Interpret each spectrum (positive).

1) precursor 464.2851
83.0496;8 "C5H7O+", 85.0652;6 "C5H9O+", 95.0496;7 "C6H7O+", 95.0858;9 "C7H11+", 101.0601;18 "C5H9O2+", 107.0859;9 "C8H11+", 109.0652;10 "C7H9O+", 109.1015;8 "C8H13+", 111.0444;20 "C6H7O2+", 119.0857;8 "C9H11+"
121.1014;8 "C9H13+", 125.0595;6 "C7H9O2+", 129.0549;42 "C6H9O3+", 139.0756;6 "C8H11O2+", 145.1008;6 "C11H13+", 147.0653;39 "C6H11O4+", 149.0967;7 "C10H13O+", 157.1013;10 "C12H13+", 183.1015;14 "C10H15O3+", 193.0512;9
201.1119;100 "C10H17O4+", 239.1430;6 "C17H19O+", 257.1520;8, 329.1601;22, 335.2399;12, 337.1800;6, 339.1989;6, 383.1823;12, 383.2276;11 "C17H35O9+ (loss of C5H7N)", 385.1994;7
401.2238;11, 411.1732;8, 411.2202;13, 429.1914;21, 447.1966;9, 464.2836;11 "C22H42NO9+ precursor"
What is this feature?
Ion C22H42NO9+, likely [M+NH4]+ of C22H38O9; structure open. (p = 0.84). RT 445 s.

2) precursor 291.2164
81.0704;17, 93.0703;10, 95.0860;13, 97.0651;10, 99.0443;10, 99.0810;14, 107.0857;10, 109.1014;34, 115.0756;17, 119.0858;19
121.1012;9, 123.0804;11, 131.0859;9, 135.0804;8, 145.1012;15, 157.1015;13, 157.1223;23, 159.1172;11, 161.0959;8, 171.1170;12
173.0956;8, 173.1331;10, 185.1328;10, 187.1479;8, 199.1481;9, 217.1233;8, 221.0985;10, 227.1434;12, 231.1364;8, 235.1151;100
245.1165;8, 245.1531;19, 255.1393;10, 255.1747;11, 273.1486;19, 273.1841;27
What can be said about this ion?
Ion formula probably C15H31O5+. This spectrum alone may not be enough to confirm it. RT 446 s.

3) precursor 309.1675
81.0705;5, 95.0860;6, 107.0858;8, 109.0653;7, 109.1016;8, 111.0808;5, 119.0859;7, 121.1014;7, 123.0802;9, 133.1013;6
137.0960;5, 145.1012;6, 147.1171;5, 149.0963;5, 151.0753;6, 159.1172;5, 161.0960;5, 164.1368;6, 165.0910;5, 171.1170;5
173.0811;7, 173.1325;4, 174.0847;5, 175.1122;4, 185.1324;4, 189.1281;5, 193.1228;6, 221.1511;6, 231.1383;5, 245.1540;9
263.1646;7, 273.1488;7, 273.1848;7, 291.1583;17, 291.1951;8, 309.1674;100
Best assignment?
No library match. No formula scored well. Neutral losses: H2O to 291.1583. Fragments with one fitting formula: 173.1325 C13H17+, 173.0811 C8H13O4+, 171.1170 C13H15+, 159.1172 C12H15+, 147.1171 C11H15+, 145.1012 C11H13+, 137.0960 C9H13O+, 133.1013 C10H13+, 121.1014 C9H13+, 119.0859 C9H11+, 111.0808 C7H11O+, 109.1016 C8H13+, 109.0653 C7H9O+, 107.0858 C8H11+, 95.0860 C7H11+, 81.0705 C6H9+. RT 448 s.

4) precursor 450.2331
83.0497;7 "C5H7O+", 111.0444;13 "C6H7O2+", 155.0703;100 "C8H11O3+", 173.0809;22 "C8H13O4+", 217.1070;16 "C10H17O5+", 389.1805;12 "C18H29O9+ (loss of C2H7NO)", 433.2069;92 "C20H33O10+ (loss of NH3)"
Identity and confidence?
[M+NH4]+ of C20H32O10, probably 1,4,7,14,17,20-hexaoxacyclohexacosane-8,13,21,26-tetrone, O=C1CCCCC(=O)OCCOCCOC(=O)CCCCC(=O)OCCOCCO1. Likely class: Carboxylic acids and derivatives. (p = 0.73). RT 451 s.
Chance of each structure for C20H32O10 [M+NH4]+: 1,4,7,14,17,20-hexaoxacyclohexacosane-8,13,21,26-tetrone, O=C1CCCCC(=O)OCCOCCOC(=O)CCCCC(=O)OCCOCCO1 (0.73); not listed (0.27)

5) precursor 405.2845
79.0547;9 "C6H7+", 81.0705;13 "C6H9+", 85.0651;9 "C5H9O+", 93.0703;16 "C7H9+", 95.0497;12 "C6H7O+", 95.0859;22 "C7H11+", 107.0860;19 "C8H11+", 109.0651;7 "C7H9O+", 109.1014;8 "C8H13+", 113.0963;12 "C7H13O+"
119.0858;12 "C9H11+", 121.1012;26 "C9H13+", 123.0806;8 "C8H11O+", 133.1014;17 "C10H13+", 135.0807;8 "C9H11O+", 139.1119;11 "C9H15O+", 145.1015;9 "C11H13+", 147.1168;13 "C11H15+", 149.0960;8 "C10H13O+", 151.1118;10 "C10H15O+"
159.1171;10 "C12H15+", 161.1326;8 "C12H17+", 163.1121;9 "C11H15O+", 165.1273;13 "C11H17O+", 171.1170;10 "C13H15+", 183.1385;9 "C11H19O2+", 185.1328;8 "C14H17+", 213.1276;9 "C15H17O+", 221.1537;8 "C14H21O2+", 255.1742;8
277.2161;100 "C18H29O2+", 285.1849;10, 295.2281;24 "C18H31O3+", 369.2635;11 "C21H37O5+ (loss of 2 H2O)", 387.1745;10, 387.2162;12
Best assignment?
Tentatively the lipid MG 18:1;O3 (C21H40O7, [M+H]+). (p = 0.51). RT 452 s.

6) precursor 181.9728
78.0344;4 "C5H4N+", 96.0449;6, 110.0062;6 "C5H4NS+ (loss of C2OS)", 122.0062;12 "C6H4NS+ (loss of COS)", 153.9780;91 "C6H4NS2+ (loss of CO)", 181.9729;100 "C7H4NOS2+ precursor"
What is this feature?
Ion C7H4NOS2+, likely [M+H]+ of C7H3NOS2; structure open. (p = 0.78). RT 453 s.

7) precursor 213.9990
153.9780;11 "C6H4NS2+ (loss of C2H4O2)", 181.9729;100 "C7H4NOS2+ (loss of CH4O)", 199.9835;18 "C7H6NO2S2+ (loss of CH2)"
Identity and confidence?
Ion C8H8NO2S2+, likely [M+H]+ of C8H7NO2S2; structure open. (p = 0.81). RT 454 s.

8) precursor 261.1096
81.0705;6 "C6H9+", 83.0499;10 "C5H7O+", 85.0655;5 "C5H9O+", 95.0861;10 "C7H11+", 97.0654;6 "C6H9O+", 101.0602;56 "C5H9O2+", 105.0704;8 "C8H9+", 107.0858;11 "C8H11+", 108.0896;6, 109.0651;7 "C7H9O+"
109.1016;9 "C8H13+", 110.1050;6, 111.0444;54 "C6H7O2+", 111.0810;6 "C7H11O+", 115.0756;28 "C6H11O2+", 119.0858;7 "C9H11+", 121.1011;6 "C9H13+", 125.0965;5 "C8H13O+", 129.0547;46 "C6H9O3+", 131.0859;6 "C10H11+"
143.0706;10 "C7H11O3+", 143.0856;5 "C11H11+", 145.1017;8 "C11H13+", 147.0654;14 "C6H11O4+", 157.1017;7 "C12H13+", 159.1171;6 "C12H15+", 161.0812;13 "C7H13O4+", 171.1022;8 "C9H15O3+ (loss of C4H3NaO)", 187.1117;5 "C13H15O+ (loss of H3NaO3)", 201.0914;6 "C13H13O2+ (loss of H5NaO2)"
201.1285;9, 215.1069;6, 215.1436;8, 243.1015;9, 243.1386;10, 261.1103;100 "C13H18NaO4+ precursor"
Which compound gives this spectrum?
Ion C13H18NaO4+, likely [M+Na]+ of C13H18O4; structure open. (p = 0.87). RT 454 s.

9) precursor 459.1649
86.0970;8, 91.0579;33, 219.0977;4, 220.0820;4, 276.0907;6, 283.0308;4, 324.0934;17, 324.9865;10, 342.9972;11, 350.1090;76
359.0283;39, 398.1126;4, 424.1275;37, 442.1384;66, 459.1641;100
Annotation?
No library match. No formula scored well. Neutral losses: NH3 to 442.1384. Fragments with one fitting formula: 86.0970 C5H12N+. RT 454 s.

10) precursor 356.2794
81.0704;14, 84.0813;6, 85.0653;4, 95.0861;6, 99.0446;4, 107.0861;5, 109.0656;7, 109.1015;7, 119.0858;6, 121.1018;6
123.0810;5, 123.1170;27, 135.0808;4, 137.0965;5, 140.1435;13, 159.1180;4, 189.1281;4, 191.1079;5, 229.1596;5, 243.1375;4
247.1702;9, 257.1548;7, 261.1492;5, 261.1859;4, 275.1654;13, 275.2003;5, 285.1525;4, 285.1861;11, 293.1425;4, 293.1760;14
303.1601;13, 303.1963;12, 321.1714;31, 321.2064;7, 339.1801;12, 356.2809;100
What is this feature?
The ion is C20H38NO4+. A better scan would help confirm this. RT 458 s.

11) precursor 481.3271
76.0400;7 "C2H6NO2+", 81.0705;7 "C6H9+", 81.9504;6, 95.0863;12 "C7H11+", 99.0445;6 "C5H7O2+", 107.0856;8 "C8H11+", 109.0650;9 "C7H9O+", 109.1018;9 "C8H13+", 121.1014;8 "C9H13+", 123.0811;8 "C8H11O+"
145.1019;7 "C11H13+", 151.1121;7 "C10H15O+", 157.1013;9 "C12H13+", 158.0818;8 "C7H12NO3+", 161.0966;6 "C11H13O+", 169.1015;7 "C13H13+", 183.1165;7 "C14H15+", 185.1317;6, 189.1263;8, 199.1481;15 "C15H19+"
209.1333;13 "C16H17+", 211.1488;7 "C16H19+", 225.1652;7 "C17H21+", 227.1432;20 "C16H19O+", 229.1567;7, 235.1487;20 "C18H19+", 253.1593;25 "C18H21O+", 317.2257;35, 328.1907;8, 335.2369;100 "C24H31O+"
353.2481;16 "C24H33O2+", 410.2683;53 "C23H38O6+•", 428.2797;82 "C26H38NO4+ (loss of 2 H2O + NH3)", 446.2365;8, 446.2910;17 "C26H40NO5+ (loss of H2O + NH3)", 464.2997;23
Identity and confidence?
Tentatively 7-oxo-glycodeoxycholate, CC(CCC(=O)NCC(=O)O)C1CCC2C3C(=O)CC4CC(O)CCC4(C)C3CC(O)C12C or a related isomer (C26H41NO6, [M+NH4]+). Likely class: Steroids and steroid derivatives. (p = 0.52). RT 459 s.
Chance of each structure for C26H41NO6 [M+NH4]+: 7-oxo-glycodeoxycholate, CC(CCC(=O)NCC(=O)O)C1CCC2C3C(=O)CC4CC(O)CCC4(C)C3CC(O)C12C (0.41); not listed (0.59)

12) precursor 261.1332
81.0704;15 "C6H9+", 83.0498;26 "C5H7O+", 85.0653;11 "C5H9O+", 93.0704;11 "C7H9+", 95.0863;9 "C7H11+", 97.0652;17 "C6H9O+", 101.0602;100 "C5H9O2+", 105.0701;18 "C8H9+", 107.0859;24 "C8H11+", 109.0651;18 "C7H9O+"
109.1014;11 "C8H13+", 110.1049;11, 111.0445;73 "C6H7O2+", 115.0758;56 "C6H11O2+", 119.0856;13 "C9H11+", 123.0808;12 "C8H11O+", 129.0546;45 "C6H9O3+", 133.1015;14 "C10H13+", 143.0706;33 "C7H11O3+", 145.1011;19 "C11H13+"
147.1175;10 "C11H15+", 149.0233;9, 157.1012;14, 159.0804;13 "C11H11O+", 161.0810;38 "C7H13O4+", 171.1169;14, 173.1324;13, 176.9501;9, 197.1333;9, 201.1275;11
215.1069;12, 215.1436;24, 234.0090;9, 243.1019;17, 243.1372;26, 244.1327;9
What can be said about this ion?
Ion C12H21O6+, likely [M+H]+ of C12H20O6; structure open. (p = 0.85). RT 459 s.

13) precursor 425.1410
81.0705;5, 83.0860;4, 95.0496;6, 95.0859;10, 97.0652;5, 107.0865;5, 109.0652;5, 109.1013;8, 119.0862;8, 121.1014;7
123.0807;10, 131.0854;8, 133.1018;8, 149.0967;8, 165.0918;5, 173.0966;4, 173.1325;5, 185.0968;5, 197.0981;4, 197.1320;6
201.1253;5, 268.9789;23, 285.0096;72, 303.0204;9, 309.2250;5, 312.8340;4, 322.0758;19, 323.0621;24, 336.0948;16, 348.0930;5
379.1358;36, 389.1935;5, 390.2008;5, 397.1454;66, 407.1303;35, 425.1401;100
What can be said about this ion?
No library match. Tentative formulas, best first: C15H25N2O12+ (score 0.53, explains 83%). If right, neutral C15H24N2O12, [M+H]+. Assuming C15H25N2O12+: assigned ions: 407.1303 C15H23N2O11+, 397.1454 C14H25N2O11+, 379.1358 C14H23N2O10+, 348.0930 C13H18NO10+, 323.0621 C11H15O11+, 285.0096 C7H9O12+, 268.9789 C6H5O12+, 185.0968 C13H13O+, 173.1325 C13H17+, 173.0966 C12H13O+, 165.0918 C10H13O2+, 149.0967 C10H13O+, 133.1018 C10H13+, 131.0854 C10H11+, 123.0807 C8H11O+, 121.1014 C9H13+, 119.0862 C9H11+, 109.1013 C8H13+, 109.0652 C7H9O+, 107.0865 C8H11+, 97.0652 C6H9O+, 95.0859 C7H11+, 95.0496 C6H7O+, 83.0860 C6H11+, 81.0705 C6H9+. Neutral losses: H2O to 407.1303, CH2O2 to 379.1358. RT 460 s.

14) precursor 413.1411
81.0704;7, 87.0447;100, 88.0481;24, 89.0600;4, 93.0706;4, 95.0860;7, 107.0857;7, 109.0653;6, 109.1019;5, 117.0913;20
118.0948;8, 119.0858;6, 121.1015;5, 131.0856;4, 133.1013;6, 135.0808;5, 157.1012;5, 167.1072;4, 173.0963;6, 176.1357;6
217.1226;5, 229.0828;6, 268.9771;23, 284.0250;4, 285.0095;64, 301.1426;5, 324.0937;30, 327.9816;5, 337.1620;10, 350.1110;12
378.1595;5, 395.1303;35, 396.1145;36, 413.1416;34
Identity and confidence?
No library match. Tentative formulas, best first: C15H29N2O7S2+ (score 0.32, explains 77%). Neutral losses: NH3 to 396.1145, H2O to 395.1303. Fragments with one fitting formula: 133.1013 C10H13+, 121.1015 C9H13+, 119.0858 C9H11+, 117.0913 C6H13O2+, 109.0653 C7H9O+, 107.0857 C8H11+, 95.0860 C7H11+, 87.0447 C4H7O2+, 81.0704 C6H9+. RT 460 s.

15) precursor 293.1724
81.0704;3 "C6H9+", 93.0705;3 "C7H9+", 95.0496;4 "C6H7O+", 95.0862;4 "C7H11+", 107.0859;3 "C8H11+", 109.0652;3 "C7H9O+", 109.1016;4 "C8H13+", 111.0056;3 "C3H4NaO3+", 111.0807;3 "C7H11O+", 111.1173;8 "C8H15+"
119.0859;3 "C9H11+", 121.1015;3 "C9H13+", 123.0810;4 "C8H11O+", 125.0600;3 "C7H9O2+", 133.1011;4 "C10H13+", 135.0808;3 "C9H11O+", 139.0213;33, 145.1015;4 "C11H13+", 147.1172;3 "C11H15+", 149.0961;3 "C10H13O+"
159.1169;3 "C12H15+", 171.1173;3 "C13H15+", 181.0683;9, 187.1484;4 "C14H19+", 195.0841;22, 205.1565;36 "C12H22NaO+ (loss of C3H4O3)", 219.0262;8, 223.1157;4, 231.1722;14 "C14H24NaO+ (loss of CH2O3)", 233.1542;3 "C15H21O2+ (loss of H5NaO2)"
247.1679;10 "C14H24NaO2+ (loss of CH2O2)", 257.1531;5, 275.0933;8, 275.1620;32 "C15H24NaO3+ (loss of H2O)", 275.2002;3, 293.1726;100 "C15H26NaO4+ precursor"
What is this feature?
Ion C15H26NaO4+, likely [M+Na]+ of C15H26O4; structure open. A better scan would help confirm this. (p = 0.75). RT 461 s.

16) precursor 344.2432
76.0400;46 "C2H6NO2+", 79.0548;6 "C6H7+", 81.0705;27 "C6H9+", 83.0861;7 "C6H11+", 93.0704;11 "C7H9+", 95.0860;53 "C7H11+", 105.0704;4 "C8H9+", 107.0859;10 "C8H11+", 109.1016;36 "C8H13+", 111.0810;5 "C7H11O+"
119.0861;6 "C9H11+", 121.1014;18 "C9H13+", 123.1170;10 "C9H15+", 131.0858;5 "C10H11+", 133.1012;10 "C10H13+", 135.1169;14 "C10H15+", 137.0965;5 "C9H13O+", 145.1011;9 "C11H13+", 147.1172;6 "C11H15+", 149.1326;8 "C11H17+"
159.1168;8 "C12H15+", 215.1796;18 "C16H23+", 233.1901;22 "C16H25O+", 251.2006;61 "C16H27O2+ (loss of C2H7NO3)", 269.2109;7 "C16H29O3+ (loss of C2H5NO2)", 270.9755;18, 280.2271;20 "C17H30NO2+ (loss of CH2O2 + H2O)", 284.0452;5, 286.0244;17, 287.0073;34
291.1956;8 "C18H27O3+ (loss of 2 H2O + NH3)", 305.0184;6, 308.2223;21 "C18H30NO3+ (loss of 2 H2O)", 310.0598;10, 326.0912;100, 326.2325;44 "C18H32NO4+ (loss of H2O)"
What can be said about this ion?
Ion C18H34NO5+, likely [M+H]+ of C18H33NO5; structure open. Likely class: Carboxylic acids and derivatives. (p = 0.95). RT 462 s.
Chance of each structure for C18H33NO5 [M+H]+: O=C(O)CNC(=O)CCCCCCCCC(=O)CCCCCCO (in silico) (0.09); 16-(carboxymethylamino)-16-oxohexadecanoic acid, O=C(O)CCCCCCCCCCCCCCC(=O)NCC(=O)O (in silico) (0.03); not listed (0.88)

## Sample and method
Source given for the study: environmental samples
MS platform: Q Exactive
Material: seawater dissolved organic matter
Method: C18 reverse phase, Q Exactive
Extract: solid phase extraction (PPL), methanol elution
Setting: reef
Depth (m): 10
Data set: DOM samples from Aruba 2019
